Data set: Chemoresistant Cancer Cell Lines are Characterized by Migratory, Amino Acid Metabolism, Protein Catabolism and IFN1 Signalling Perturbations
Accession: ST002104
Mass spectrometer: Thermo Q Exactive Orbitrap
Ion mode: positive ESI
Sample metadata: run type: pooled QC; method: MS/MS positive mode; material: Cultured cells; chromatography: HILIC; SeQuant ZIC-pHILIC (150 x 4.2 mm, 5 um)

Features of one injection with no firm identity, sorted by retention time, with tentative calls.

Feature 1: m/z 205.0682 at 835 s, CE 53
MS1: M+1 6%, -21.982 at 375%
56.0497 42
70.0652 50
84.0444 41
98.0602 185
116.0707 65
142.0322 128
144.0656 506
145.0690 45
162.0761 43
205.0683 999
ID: Composition C6H14NaO6+; not identified further. This ion alone may not settle the call.

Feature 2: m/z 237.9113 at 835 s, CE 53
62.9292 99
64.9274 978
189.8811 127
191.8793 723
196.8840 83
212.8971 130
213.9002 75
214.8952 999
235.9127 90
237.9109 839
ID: Reads as inorganic or metal-containing ion. Estimated probability 0.80.

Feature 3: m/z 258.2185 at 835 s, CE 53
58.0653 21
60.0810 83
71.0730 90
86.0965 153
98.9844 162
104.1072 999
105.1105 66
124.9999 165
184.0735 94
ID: Fragments with one fitting formula: 104.1072 C5H14NO+, 86.0965 C5H12N+, 60.0810 C3H10N+. The spectrum may be mixed.

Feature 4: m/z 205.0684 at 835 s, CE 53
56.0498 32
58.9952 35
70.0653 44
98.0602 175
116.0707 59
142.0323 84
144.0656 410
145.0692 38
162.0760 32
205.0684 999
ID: Fragments with one fitting formula: 98.0602 C5H8NO+, 70.0653 C4H8N+, 56.0498 C3H6N+.

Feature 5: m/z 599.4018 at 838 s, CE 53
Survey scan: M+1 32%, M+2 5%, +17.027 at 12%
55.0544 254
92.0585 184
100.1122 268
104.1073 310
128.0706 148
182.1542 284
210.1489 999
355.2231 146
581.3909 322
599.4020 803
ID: Neutral losses: H2O to 581.3909. Fragments with one fitting formula: 128.0706 C6H10NO2+, 104.1073 C5H14NO+, 100.1122 C6H14N+, 55.0544 C4H7+.

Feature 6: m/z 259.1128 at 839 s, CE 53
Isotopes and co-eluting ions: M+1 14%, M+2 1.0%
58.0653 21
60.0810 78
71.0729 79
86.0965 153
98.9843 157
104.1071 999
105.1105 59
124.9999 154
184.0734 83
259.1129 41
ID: Fragments with one fitting formula: 104.1071 C5H14NO+, 86.0965 C5H12N+, 60.0810 C3H10N+.

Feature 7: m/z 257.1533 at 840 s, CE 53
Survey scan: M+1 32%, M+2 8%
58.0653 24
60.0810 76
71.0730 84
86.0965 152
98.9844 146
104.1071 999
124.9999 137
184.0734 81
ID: Fragments with one fitting formula: 104.1071 C5H14NO+, 86.0965 C5H12N+, 60.0810 C3H10N+.

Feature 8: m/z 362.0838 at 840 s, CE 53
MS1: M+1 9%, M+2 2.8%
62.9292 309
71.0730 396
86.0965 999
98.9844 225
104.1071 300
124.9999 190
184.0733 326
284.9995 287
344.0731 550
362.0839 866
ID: Neutral losses: H2O to 344.0731. Fragments with one fitting formula: 104.1071 C5H14NO+, 86.0965 C5H12N+. Tentative formulas, best first: C13H20N3O5S2+, score 0.12.
